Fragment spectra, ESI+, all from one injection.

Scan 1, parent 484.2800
+++, over 40%: 146.9820 [C2H5NaO4P+] | ++, 10 to 40%: 81.0702 [C6H9+],98.9842,104.1074 [C5H14NO+],184.0732,337.2754 [C21H37O3+] | +, up to 10%: 67.0546 [C5H7+],69.0702 [C5H9+],79.0543 [C6H7+],95.0855 [C7H11+],101.0298,105.0702 [C8H9+],106.9029,121.1015 [C9H13+],155.0108,173.0227,269.2258 [C20H29+],271.8665,287.2384 [C20H31O+],338.2765,392.9666,482.6649
Result: Tentatively the lipid LPE O-18:3 (C23H44NO6P, [M+Na]+). A better scan would help confirm this. Eluted at 5.9 min.

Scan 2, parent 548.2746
+++, over 40%: 88.0395 [C3H6NO2+],106.0500 [C3H8NO3+],505.2332 [C25H39NaO7P+] | ++, 10 to 40%: 60.0449 [C2H6NO+],67.0546 [C5H7+],79.0545 [C6H7+],81.0701 [C6H9+],89.0427,91.0543 [C7H7+],93.0700 [C7H9+],95.0855 [C7H11+],98.9843,105.0700 [C8H9+],119.0857 [C9H11+],120.9663,131.0858 [C10H11+],133.1013 [C10H13+],184.0736,195.0031 [C3H9NaO6P+],362.2787,487.2231 [C25H37NaO6P+],506.2366
Result: The ion is C27H44NNaO7P+. A better scan would help confirm this. Eluted at 6.0 min.

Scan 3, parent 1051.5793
+++, over 40%: 62.0605 [C2H8NO+],385.2741 | ++, 10 to 40%: 67.0546 [C5H7+],79.0546 [C6H7+],81.0700 [C6H9+],93.0701 [C7H9+],98.9843 [H4O4P+],131.0860 [C10H11+],508.2834,526.2953 | +, up to 10%: 86.0967 [C5H12N+],91.0544 [C7H7+],95.0857 [C7H11+],105.0703 [C8H9+],107.0859 [C8H11+],117.0699 [C9H9+],119.0852 [C9H11+],121.1015 [C9H13+],129.0702,133.1015 [C10H13+],354.2796 [C24H36NO+],386.2789
Result: Tentative composition C54H89N2O14P2+. Eluted at 6.0 min.

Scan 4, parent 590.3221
+++, over 40%: 86.0966 [C5H12N+],146.9819 [C2H5NaO4P+] | ++, 10 to 40%: 67.0546 [C5H7+],385.2741 [C25H37O3+],407.2563,531.2487 [C27H41NaO7P+] | +, up to 10%: 71.0733,79.0545 [C6H7+],81.0701 [C6H9+],91.0543 [C7H7+],93.0700 [C7H9+],95.0856 [C7H11+],104.1071 [C5H14NO+],105.0700 [C8H9+],107.0856 [C8H11+],117.0700,119.0857 [C9H11+],131.0857 [C10H11+],133.1013,532.2529,590.3217 [precursor]
Result: Tentatively the lipid LPC 22:6 (C30H50NO7P, [M+Na]+). Eluted at 6.0 min.

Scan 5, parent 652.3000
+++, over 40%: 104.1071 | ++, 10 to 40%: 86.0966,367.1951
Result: Low-mass fragments fit 104.1071 C5H14NO+, 86.0966 C5H12N+. Possible markers: 104.1071 (choline), 86.0966 (leucine or isoleucine immonium). Eluted at 6.0 min.

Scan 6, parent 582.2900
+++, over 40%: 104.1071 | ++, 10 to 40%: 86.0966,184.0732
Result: Low-mass fragments fit 104.1071 C5H14NO+, 86.0966 C5H12N+. Possible markers: 104.1071 (choline). Tentative formulas, best first: C29H44NO11+ (77% of fragment height). Eluted at 6.0 min.

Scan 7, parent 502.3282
+++, over 40%: 86.0966 [C5H12N+],502.3297 [precursor] | ++, 10 to 40%: 67.0546 [C5H7+],81.0702 [C6H9+],125.0001 [C2H6O4P+],163.0156 [C5H8O4P+] | +, up to 10%: 71.0733,79.0545,93.0701,95.0857 [C7H11+],109.1012 [C8H13+],181.0259 [C5H10O5P+],184.0735 [C5H15NO4P+],443.2573 [C23H40O6P+]
Result: Likely formula C26H48NO6P ([M+H]+, ion C26H49NO6P+). Eluted at 6.1 min.

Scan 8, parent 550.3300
+++, over 40%: 86.0966 [C5H12N+],104.1071 [C5H14NO+] | ++, 10 to 40%: 71.0734,125.0001 [C2H6O4P+],163.0154 [C5H8O4P+],184.0736 [C5H15NO4P+],550.3309 [precursor] | +, up to 10%: 60.0813,67.0546 [C5H7+],79.0547 [C6H7+],91.0544 [C7H7+],181.0267
Result: Tentative composition C30H49NO6P+. Eluted at 6.1 min.
Possible structures for C30H49NO6P [M]+ (probability): CCC=CCC=CCC=CCC=CCC=CCC=CCCC(=O)OCC1COP(=O)(OCC[N+](C)(C)C)O1 (in silico): 0.09; something else: 0.91

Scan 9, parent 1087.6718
+++, over 40%: 104.1071 [C5H14NO+],184.0735 [C5H15NO4P+] | ++, 10 to 40%: 86.0966 [C5H12N+] | +, up to 10%: 60.0813 [C3H10N+],105.1104,125.0000 [C2H6O4P+],520.3398,544.3404,568.3402
Result: Tentative composition C56H101N2O14P2+. Eluted at 6.1 min.

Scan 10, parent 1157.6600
+++, over 40%: 104.1071 [C5H14NO+] | ++, 10 to 40%: 86.0965 [C5H12N+],531.2498 | +, up to 10%: 146.9818 [C2H5NaO4P+],590.3220
Result: Probably LPC 22:6, C30H50NO7P, as [2M+Na]+. This ion alone may not settle the call. Eluted at 6.1 min.

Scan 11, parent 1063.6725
+++, over 40%: 104.1071 [C5H14NO+],184.0736 [C5H15NO4P+] | ++, 10 to 40%: 86.0966 [C5H12N+],520.3406 | +, up to 10%: 60.0813,105.1104,125.0000 [C2H6O4P+],544.3395
Result: Tentative composition C54H101N2O14P2+. This ion alone may not settle the call. Eluted at 6.1 min.

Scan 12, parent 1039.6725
+++, over 40%: 104.1071 [C5H14NO+],184.0736 [C5H15NO4P+] | ++, 10 to 40%: 86.0966 [C5H12N+],520.3401 | +, up to 10%: 60.0813 [C3H10N+],125.0001 [C2H6O4P+],502.3301,521.3442
Result: Tentative composition C52H101N2O14P2+. Eluted at 6.1 min.

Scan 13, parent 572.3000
+++, over 40%: 104.1070 [C5H14NO+],184.0735 [C5H15NO4P+] | ++, 10 to 40%: 86.0966 [C5H12N+],105.1104,185.0776,186.0782 | +, up to 10%: 60.0812 [C3H10N+],87.0997,88.0393,125.0000 [C2H6O4P+]
Result: Tentatively the lipid LPS 22:5 (C28H46NO9P, [M+H]+). A better scan would help confirm this. Eluted at 6.1 min.

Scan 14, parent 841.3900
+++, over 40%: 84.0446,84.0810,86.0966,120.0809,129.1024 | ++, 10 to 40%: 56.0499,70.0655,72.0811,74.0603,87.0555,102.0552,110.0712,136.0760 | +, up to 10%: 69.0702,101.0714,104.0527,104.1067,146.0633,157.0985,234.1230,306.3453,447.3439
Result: Low-mass fragments fit 136.0760 C8H10NO+, 129.1024 C6H13N2O+, 120.0809 C8H10N+, 110.0712 C5H8N3+, 104.1067 C5H14NO+, 102.0552 C4H8NO2+, 87.0555 C3H7N2O+, 86.0966 C5H12N+, 84.0810 C5H10N+, 84.0446 C4H6NO+, 74.0603 C3H8NO+, 72.0811 C4H10N+, 70.0655 C4H8N+, 56.0499 C3H6N+. Possible markers: 136.0760 (tyrosine immonium), 120.0809 (phenylalanine immonium), 86.0966 (leucine or isoleucine immonium). Eluted at 6.1 min.

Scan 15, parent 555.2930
+++, over 40%: 155.0107 [C3H8O5P+],313.2747 [C19H37O3+] | ++, 10 to 40%: 95.0855 [C7H11+],98.9842 [H4O4P+] | +, up to 10%: 57.0337 [C3H5O+],57.0705 [C4H9+],71.0858 [C5H11+],79.0340,81.0701 [C6H9+],83.0857 [C6H11+],85.1014 [C6H13+],88.0396,104.1077,114.9002,239.2374 [C16H31O+],332.2593,491.6644
Result: Tentatively the lipid LPI 16:0 (C25H49O12P, [M+H-H2O]+). Eluted at 6.1 min.

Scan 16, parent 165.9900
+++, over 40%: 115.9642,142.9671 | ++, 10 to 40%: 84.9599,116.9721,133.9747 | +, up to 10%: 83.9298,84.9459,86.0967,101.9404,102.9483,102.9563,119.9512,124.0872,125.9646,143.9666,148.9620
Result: Reads as inorganic or metal-containing ion. Eluted at 6.2 min.

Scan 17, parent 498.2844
+++, over 40%: 184.0736 [C5H15NO4P+],313.2735 [C19H37O3+] | ++, 10 to 40%: 86.0966 [C5H12N+],88.0395 [C3H6NO2+],106.0499 [C3H8NO3+],155.0107 [C3H8O5P+],185.0771 | +, up to 10%: 57.0705 [C4H9+],60.0448 [C2H6NO+],71.0860 [C5H11+],81.0702,83.0858,85.1013 [C6H13+],87.1001,95.0856 [C7H11+],98.9844 [H4O4P+],124.9999 [C2H6O4P+],186.0775,239.2377,314.2769,326.2697 [C19H36NO3+],393.2400
Result: Tentatively the lipid LPS 16:0 (C22H44NO9P, [M+H]+). Eluted at 6.2 min.

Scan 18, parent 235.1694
+++, over 40%: 235.1696 [precursor] | ++, 10 to 40%: 57.0704 [C4H9+],179.1069 [C11H15O2+] | +, up to 10%: 77.8826,84.9597,123.0442 [C7H7O2+],176.8145
Result: [M+H]+ of C15H22O2, probably 3,5-Ditert-butyl-4-hydroxybenzaldehyde, CC(C)(C)c1cc(C=O)cc(C(C)(C)C)c1O. Eluted at 6.2 min.
Possible structures for C15H22O2 [M+H]+ (probability): 3,5-Ditert-butyl-4-hydroxybenzaldehyde, CC(C)(C)c1cc(C=O)cc(C(C)(C)C)c1O: 0.88; 3,5-Di-tert-butylsalicylaldehyde, CC(C)(C)c1cc(C=O)c(O)c(C(C)(C)C)c1: 0.06; something else: 0.06

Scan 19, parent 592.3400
+++, over 40%: 104.1071 [C5H14NO+] | ++, 10 to 40%: 86.0966 [C5H12N+],146.9819 [C2H5NaO4P+],533.2636 [C27H43NaO7P+]
Result: Tentatively the lipid LPC 22:5 (C30H52NO7P, [M+Na]+). Eluted at 6.2 min.

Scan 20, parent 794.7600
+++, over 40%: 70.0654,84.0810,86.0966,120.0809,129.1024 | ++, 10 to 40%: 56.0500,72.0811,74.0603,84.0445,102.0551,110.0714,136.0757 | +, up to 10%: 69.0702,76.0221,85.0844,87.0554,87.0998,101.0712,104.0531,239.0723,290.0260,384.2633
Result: Low-mass fragments fit 136.0757 C8H10NO+, 129.1024 C6H13N2O+, 120.0809 C8H10N+, 110.0714 C5H8N3+, 102.0551 C4H8NO2+, 101.0712 C4H9N2O+, 87.0554 C3H7N2O+, 86.0966 C5H12N+, 84.0810 C5H10N+, 84.0445 C4H6NO+, 74.0603 C3H8NO+, 72.0811 C4H10N+, 70.0654 C4H8N+, 69.0702 C5H9+, 56.0500 C3H6N+. Possible markers: 136.0757 (tyrosine immonium), 120.0809 (phenylalanine immonium), 86.0966 (leucine or isoleucine immonium). Eluted at 6.2 min.

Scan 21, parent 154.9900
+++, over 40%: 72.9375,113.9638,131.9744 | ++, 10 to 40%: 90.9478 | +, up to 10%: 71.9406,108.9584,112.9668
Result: Reads as inorganic or metal-containing ion. Eluted at 6.2 min.

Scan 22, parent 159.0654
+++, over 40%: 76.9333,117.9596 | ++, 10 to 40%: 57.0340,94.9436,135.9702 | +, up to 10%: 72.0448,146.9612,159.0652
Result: Reads as inorganic or metal-containing ion. Eluted at 6.2 min.

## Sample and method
Organism: Mus musculus
MS platform: Q Exactive
Run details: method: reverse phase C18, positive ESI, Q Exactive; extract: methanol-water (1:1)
Data set: ABX 3D Mouse Plates 1-16
